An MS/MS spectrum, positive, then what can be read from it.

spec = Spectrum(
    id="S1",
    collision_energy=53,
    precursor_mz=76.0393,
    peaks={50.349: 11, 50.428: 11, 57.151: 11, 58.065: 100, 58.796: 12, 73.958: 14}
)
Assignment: The ion is C2H6NO2+. A better scan would help confirm this. Some main peaks are unassigned, so the spectrum may be mixed. It comes off at 24.2 min.

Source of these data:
Mass spectrometer: Thermo Q Exactive Orbitrap
Study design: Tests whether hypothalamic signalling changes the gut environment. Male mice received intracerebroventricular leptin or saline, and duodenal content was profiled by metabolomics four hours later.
Run type: pooled QC
This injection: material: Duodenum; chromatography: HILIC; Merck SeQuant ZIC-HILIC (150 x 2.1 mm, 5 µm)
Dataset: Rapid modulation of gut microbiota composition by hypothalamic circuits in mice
